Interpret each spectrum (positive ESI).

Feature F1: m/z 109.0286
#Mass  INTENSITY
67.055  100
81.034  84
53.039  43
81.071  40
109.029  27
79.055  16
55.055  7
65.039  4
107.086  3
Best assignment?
Ion formula C6H5O2+; adduct and structure open. RT 0.4 min.

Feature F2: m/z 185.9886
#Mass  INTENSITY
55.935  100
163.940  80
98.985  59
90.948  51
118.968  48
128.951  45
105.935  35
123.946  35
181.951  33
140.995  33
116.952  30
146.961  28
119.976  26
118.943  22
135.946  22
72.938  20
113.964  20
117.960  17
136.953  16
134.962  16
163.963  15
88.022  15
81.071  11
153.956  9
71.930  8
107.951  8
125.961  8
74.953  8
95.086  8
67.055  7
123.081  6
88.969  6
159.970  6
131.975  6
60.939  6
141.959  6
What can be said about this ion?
Reads as inorganic or metal-containing ion. Estimated probability 0.80. RT 1.0 min.

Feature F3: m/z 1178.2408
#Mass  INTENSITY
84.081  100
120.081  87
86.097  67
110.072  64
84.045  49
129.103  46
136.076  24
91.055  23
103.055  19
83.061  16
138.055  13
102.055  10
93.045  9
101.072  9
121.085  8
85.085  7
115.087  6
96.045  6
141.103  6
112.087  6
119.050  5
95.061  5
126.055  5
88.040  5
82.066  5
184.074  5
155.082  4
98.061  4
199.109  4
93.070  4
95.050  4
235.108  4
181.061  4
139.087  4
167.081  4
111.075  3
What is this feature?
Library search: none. No confident formula. Fragments with one fitting formula: 141.103 C7H13N2O+, 138.055 C7H8NO2+, 136.076 C8H10NO+, 120.081 C8H10N+, 115.087 C5H11N2O+, 112.087 C5H10N3+, 110.072 C5H8N3+, 103.055 C8H7+, 102.055 C4H8NO2+, 101.072 C4H9N2O+, 96.045 C5H6NO+, 93.045 C5H5N2+, 91.055 C7H7+, 86.097 C5H12N+, 84.081 C5H10N+, 84.045 C4H6NO+, 83.061 C4H7N2+. RT 2.5 min.

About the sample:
Source: Mus musculus
Acquired on: Q Exactive Plus
This injection: health: influenza; method: C8 reverse phase, positive polarity, ddMS2, Q Exactive Plus; treatment: influenza A virus infection; material: lung tissue; extract: methanol-water then dichloromethane-methanol; latitude and longitude as deposited: 35.19 N, 97.44 W
Dataset: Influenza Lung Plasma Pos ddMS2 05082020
